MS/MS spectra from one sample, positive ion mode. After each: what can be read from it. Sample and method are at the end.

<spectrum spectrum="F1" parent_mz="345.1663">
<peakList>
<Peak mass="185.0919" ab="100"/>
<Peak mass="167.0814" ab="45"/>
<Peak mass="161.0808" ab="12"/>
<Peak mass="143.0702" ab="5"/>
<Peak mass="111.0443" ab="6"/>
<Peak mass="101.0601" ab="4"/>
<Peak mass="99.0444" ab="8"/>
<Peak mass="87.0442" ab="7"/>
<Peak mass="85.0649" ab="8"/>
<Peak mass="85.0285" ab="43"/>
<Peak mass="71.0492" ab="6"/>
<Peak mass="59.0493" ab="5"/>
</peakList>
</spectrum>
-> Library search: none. Ranked ion formulas (unconfirmed): C15H25N2O7+ 0.36. By mass alone: 111.0443 C6H7O2+, 99.0444 C5H7O2+, 87.0442 C4H7O2+, 85.0285 C4H5O2+, 59.0493 C3H7O+. Retention time: 2.6 min.

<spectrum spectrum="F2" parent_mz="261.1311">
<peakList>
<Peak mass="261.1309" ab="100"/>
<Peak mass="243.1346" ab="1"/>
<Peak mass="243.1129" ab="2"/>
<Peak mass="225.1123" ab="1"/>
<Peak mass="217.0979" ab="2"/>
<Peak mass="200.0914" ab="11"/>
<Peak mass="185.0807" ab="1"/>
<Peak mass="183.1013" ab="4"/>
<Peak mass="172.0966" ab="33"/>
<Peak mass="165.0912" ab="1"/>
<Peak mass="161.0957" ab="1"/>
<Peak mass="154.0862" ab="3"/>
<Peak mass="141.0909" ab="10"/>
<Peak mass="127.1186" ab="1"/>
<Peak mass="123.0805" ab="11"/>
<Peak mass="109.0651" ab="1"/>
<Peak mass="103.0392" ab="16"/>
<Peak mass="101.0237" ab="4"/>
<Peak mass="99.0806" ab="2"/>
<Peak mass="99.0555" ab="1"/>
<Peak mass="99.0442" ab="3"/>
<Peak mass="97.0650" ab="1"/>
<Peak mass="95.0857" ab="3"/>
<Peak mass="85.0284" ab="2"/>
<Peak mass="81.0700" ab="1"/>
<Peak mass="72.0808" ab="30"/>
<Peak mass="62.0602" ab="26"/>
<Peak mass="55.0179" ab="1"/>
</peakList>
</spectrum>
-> Tentative composition C10H22NaO6+. This ion alone may not settle the call. Retention time: 2.7 min.

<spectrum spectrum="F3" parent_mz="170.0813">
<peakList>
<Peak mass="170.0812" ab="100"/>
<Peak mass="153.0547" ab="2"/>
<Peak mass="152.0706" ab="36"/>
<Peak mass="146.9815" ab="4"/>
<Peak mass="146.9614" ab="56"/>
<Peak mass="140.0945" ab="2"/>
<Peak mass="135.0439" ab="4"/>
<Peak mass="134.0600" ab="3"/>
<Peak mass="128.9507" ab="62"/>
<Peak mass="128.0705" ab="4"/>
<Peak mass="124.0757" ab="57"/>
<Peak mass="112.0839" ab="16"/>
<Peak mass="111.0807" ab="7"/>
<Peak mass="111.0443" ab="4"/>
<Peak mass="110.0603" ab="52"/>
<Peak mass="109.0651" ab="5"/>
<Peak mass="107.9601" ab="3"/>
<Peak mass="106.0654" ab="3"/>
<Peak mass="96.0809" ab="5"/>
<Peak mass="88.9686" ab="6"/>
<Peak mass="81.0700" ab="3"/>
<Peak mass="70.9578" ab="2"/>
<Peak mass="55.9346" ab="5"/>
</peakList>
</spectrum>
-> The ion is C8H12NO3+. Estimated probability 0.97. Retention time: 2.6 min.
Annotated peaks: 81.0700 C6H9+; 96.0809 C6H10N+; 106.0654 C7H8N+; 109.0651 C7H9O+; 110.0603 C6H8NO+; 111.0443 C6H7O2+; 111.0807 C7H11O+; 124.0757 C7H10NO+; 128.0705 C6H10NO2+; 134.0600 C8H8NO+; 135.0439 C8H7O2+; 152.0706 C8H10NO2+; 170.0812 precursor

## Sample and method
Source given for the study: Cyanobacteria
Instrument: Q Exactive
Preparation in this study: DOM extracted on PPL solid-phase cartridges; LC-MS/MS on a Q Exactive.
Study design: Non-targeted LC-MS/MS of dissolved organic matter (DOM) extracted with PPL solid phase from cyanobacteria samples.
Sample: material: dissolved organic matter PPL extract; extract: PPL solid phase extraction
Dataset: Non-targeted LC-MS/MS from Cyano-DOM PPL Extracts
Repository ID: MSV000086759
